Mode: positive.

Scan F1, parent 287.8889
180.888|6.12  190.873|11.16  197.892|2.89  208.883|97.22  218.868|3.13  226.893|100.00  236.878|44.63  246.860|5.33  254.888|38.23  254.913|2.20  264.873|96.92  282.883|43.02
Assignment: Reads as inorganic or metal-containing ion. (p = 0.80). RT = 0.2 min

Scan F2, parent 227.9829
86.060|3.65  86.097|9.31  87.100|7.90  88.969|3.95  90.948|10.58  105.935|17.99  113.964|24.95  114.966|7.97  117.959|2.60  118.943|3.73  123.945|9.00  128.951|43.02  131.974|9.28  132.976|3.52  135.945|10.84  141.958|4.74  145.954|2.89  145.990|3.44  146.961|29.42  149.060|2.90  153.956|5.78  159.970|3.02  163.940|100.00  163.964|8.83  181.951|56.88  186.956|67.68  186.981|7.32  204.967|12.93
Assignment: Reads as inorganic or metal-containing ion. (p = 0.80). RT = 0.3 min

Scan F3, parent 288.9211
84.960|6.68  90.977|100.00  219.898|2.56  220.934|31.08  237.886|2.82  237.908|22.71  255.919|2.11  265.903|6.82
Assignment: Reads as inorganic or metal-containing ion. (p = 0.80). RT = 0.7 min

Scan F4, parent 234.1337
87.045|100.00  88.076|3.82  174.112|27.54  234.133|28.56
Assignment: [M+H]+ of C10H19NO5; best candidate, uncertain: 2-[2-acetyloxyethyl(2-hydroxyethyl)amino]ethyl acetate, CC(=O)OCCN(CCO)CCOC(C)=O. Class: Carboxylic acids and derivatives. (p = 0.64). RT = 0.8 min.
Peaks:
- 234.133: precursor
- 174.112: C8H16NO3+
- 87.045: C4H7O2+
Structure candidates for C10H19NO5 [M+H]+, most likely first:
- 2-[2-acetyloxyethyl(2-hydroxyethyl)amino]ethyl acetate, CC(=O)OCCN(CCO)CCOC(C)=O: 0.64
- other: 0.36

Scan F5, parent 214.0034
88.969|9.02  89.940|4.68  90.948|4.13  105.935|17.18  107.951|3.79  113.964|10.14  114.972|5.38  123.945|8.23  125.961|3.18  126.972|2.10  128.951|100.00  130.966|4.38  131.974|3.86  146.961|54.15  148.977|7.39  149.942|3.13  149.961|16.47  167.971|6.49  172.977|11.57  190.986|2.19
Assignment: Reads as inorganic or metal-containing ion. (p = 0.80). RT = 0.9 min

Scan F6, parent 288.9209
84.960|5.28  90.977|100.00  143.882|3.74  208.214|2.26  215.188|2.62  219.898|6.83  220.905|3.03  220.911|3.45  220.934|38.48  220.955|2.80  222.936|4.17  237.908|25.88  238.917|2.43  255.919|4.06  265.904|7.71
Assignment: Reads as inorganic or metal-containing ion. (p = 0.80). RT = 1.5 min

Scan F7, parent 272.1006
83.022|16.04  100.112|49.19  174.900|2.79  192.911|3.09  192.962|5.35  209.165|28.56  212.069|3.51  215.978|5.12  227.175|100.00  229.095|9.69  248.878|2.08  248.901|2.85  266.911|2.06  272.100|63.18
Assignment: Tentative composition C12H15N3NaO3+. Some main peaks are unassigned, so the spectrum may be mixed. RT = 2.5 min

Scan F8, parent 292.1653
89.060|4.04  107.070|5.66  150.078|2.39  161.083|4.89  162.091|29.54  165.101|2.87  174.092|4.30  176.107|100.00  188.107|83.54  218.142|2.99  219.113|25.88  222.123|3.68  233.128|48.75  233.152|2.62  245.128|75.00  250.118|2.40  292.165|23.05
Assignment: [M+H]+ of C15H21N3O3; best candidate, uncertain: Eseridine, CNC(=O)Oc1ccc2c(c1)C1(C)CCN(C)OC1N2C. (p = 0.61). RT = 3.0 min.
Peaks:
- 292.165: precursor
- 245.128: C14H17N2O2+
- 233.128: C13H17N2O2+
- 219.113: C12H15N2O2+
- 188.107: C12H14NO+
- 176.107: C11H14NO+
- 174.092: C11H12NO+
- 162.091: C10H12NO+
- 107.070: C4H11O3+
Structure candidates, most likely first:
- Eseridine, CNC(=O)Oc1ccc2c(c1)C1(C)CCN(C)OC1N2C as [M+H]+: 0.61
- CNC(=O)Oc1ccc2c(c1)C1(C)CC[N+](C)(O)C1N2C as [M]+: 0.14
- CNC(=O)Oc1ccc2c(c1)N(C)C1(C)ON(C)CCC21 as [M+H]+: 0.09
- other: 0.16

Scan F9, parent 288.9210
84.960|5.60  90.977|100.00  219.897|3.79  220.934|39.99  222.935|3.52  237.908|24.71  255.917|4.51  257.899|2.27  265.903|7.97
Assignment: Reads as inorganic or metal-containing ion. (p = 0.80). RT = 3.1 min

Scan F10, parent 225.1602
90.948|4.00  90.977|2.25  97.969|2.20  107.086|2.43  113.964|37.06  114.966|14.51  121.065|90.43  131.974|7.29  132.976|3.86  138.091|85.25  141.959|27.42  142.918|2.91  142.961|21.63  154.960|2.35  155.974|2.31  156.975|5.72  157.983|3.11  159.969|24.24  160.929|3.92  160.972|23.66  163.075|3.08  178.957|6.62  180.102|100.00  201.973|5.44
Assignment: Tentative composition C12H21N2O2+. The call may need more than this one scan. (p = 0.62). RT = 3.2 min.
Peaks:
- 180.102: C10H14NO2+
- 138.091: C8H12NO+
- 121.065: C8H9O+
Structure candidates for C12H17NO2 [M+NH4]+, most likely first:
- C4 0 N-Acyl Tyramine, CCCC(=O)NCCc1ccc(O)cc1: 0.14
- other: 0.86

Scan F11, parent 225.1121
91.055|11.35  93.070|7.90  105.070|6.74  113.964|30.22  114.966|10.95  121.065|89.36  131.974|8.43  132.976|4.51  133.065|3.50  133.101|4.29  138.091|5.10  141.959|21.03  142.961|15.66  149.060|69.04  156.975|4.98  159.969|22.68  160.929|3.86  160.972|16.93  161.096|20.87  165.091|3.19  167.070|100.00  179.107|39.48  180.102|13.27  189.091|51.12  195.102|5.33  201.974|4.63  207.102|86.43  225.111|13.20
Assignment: Likely formula C12H16O4 ([M+H]+, ion C12H17O4+). (p = 0.83). RT = 3.3 min.
Peaks:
- 225.111: precursor
- 207.102: C12H15O3+
- 195.102: C11H15O3+
- 189.091: C12H13O2+
- 179.107: C11H15O2+
- 167.070: C9H11O3+
- 161.096: C11H13O+
- 149.060: C9H9O2+
- 133.101: C10H13+
- 121.065: C8H9O+
- 105.070: C8H9+
- 93.070: C7H9+
- 91.055: C7H7+

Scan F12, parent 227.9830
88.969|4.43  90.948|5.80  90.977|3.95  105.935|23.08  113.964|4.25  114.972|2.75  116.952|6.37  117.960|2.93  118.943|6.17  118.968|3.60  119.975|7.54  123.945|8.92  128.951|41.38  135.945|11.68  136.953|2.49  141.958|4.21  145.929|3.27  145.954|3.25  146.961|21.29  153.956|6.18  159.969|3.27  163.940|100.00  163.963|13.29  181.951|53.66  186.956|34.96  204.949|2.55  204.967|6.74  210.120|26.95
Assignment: Reads as inorganic or metal-containing ion. (p = 0.80). RT = 3.4 min

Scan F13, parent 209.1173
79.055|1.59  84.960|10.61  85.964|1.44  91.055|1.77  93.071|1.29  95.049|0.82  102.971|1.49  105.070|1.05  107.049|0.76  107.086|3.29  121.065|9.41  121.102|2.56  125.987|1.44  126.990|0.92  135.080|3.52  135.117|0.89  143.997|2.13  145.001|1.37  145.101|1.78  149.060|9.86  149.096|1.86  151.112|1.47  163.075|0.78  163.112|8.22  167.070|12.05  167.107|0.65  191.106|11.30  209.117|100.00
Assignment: Likely formula C12H16O3 ([M+H]+, ion C12H17O3+). (p = 0.72). RT = 3.4 min.
Peaks:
- 209.117: precursor
- 191.106: C12H15O2+
- 167.107: C10H15O2+
- 167.070: C9H11O3+
- 163.112: C11H15O+
- 163.075: C10H11O2+
- 151.112: C10H15O+
- 149.096: C10H13O+
- 149.060: C9H9O2+
- 145.101: C11H13+
- 135.117: C10H15+
- 135.080: C9H11O+
- 121.102: C9H13+
- 121.065: C8H9O+
- 107.086: C8H11+
- 107.049: C7H7O+
- 105.070: C8H9+
- 95.049: C6H7O+
- 93.071: C7H9+
- 91.055: C7H7+
- 79.055: C6H7+

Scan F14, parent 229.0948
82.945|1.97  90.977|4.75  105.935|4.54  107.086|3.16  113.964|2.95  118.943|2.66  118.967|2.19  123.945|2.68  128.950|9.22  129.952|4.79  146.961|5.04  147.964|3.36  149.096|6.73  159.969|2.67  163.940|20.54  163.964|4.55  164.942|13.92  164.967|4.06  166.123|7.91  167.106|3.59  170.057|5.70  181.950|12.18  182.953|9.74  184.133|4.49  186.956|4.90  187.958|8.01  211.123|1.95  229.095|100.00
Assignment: Tentative composition C11H14N2NaO2+. This ion alone may not settle the call. RT = 3.6 min

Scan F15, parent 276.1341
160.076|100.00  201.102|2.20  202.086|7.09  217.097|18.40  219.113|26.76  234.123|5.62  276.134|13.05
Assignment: Tentative composition C14H18N3O3+. (p = 0.57). RT = 3.7 min.
Peaks:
- 276.134: precursor
- 234.123: C12H16N3O2+
- 219.113: C12H15N2O2+
- 217.097: C12H13N2O2+
- 202.086: C12H12NO2+
- 160.076: C10H10NO+
Structure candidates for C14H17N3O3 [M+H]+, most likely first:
- [3-(2-acetamidoethyl)-1H-indol-5-yl] N-methylcarbamate, CNC(=O)Oc1ccc2[nH]cc(CCNC(C)=O)c2c1: 0.27
- other: 0.73

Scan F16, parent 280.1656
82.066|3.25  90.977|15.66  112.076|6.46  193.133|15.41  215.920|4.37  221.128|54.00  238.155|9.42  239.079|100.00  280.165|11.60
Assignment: The ion is C14H22N3O3+. Some main peaks are unassigned, so the spectrum may be mixed. RT = 3.8 min

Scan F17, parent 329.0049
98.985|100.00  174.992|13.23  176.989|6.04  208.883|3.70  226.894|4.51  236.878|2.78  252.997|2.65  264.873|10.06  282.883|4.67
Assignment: Reads as inorganic or metal-containing ion. (p = 0.80). RT = 3.8 min

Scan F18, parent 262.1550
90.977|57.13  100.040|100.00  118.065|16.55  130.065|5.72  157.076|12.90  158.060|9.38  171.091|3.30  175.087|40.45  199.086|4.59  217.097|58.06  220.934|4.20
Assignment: Mass differences fit C2H7N to 217.097. Low-mass fragments fit 157.076 C10H9N2+, 130.065 C9H8N+, 118.065 C8H8N+, 100.040 C4H6NO2+. RT = 3.9 min

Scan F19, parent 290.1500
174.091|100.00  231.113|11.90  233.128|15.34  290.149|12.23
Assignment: Tentative composition C15H20N3O3+. (p = 0.63). RT = 3.9 min.
Peaks:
- 290.149: precursor
- 233.128: C13H17N2O2+
- 231.113: C13H15N2O2+
- 174.091: C11H12NO+
Structure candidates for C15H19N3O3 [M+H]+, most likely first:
- Antibiotic TAN 1169B, CNC(=O)Oc1ccc2c(c1)C1(C)CCN(C(C)=O)C1N2: 0.12
- other: 0.88

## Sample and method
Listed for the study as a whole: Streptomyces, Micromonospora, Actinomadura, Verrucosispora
MS platform: Q Exactive
Preparation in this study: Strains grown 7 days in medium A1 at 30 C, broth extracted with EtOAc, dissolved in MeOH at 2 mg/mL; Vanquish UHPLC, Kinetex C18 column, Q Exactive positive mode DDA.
Method: Q Exactive, C18, positive mode
Material: bacterial culture crude extract
Strain: PTE-019
Medium: medium A1
Extract: ethyl acetate
Time: 7 days
Dataset: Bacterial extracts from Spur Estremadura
Tags: Spur Estremadura, Bacteria, Marine bacteria
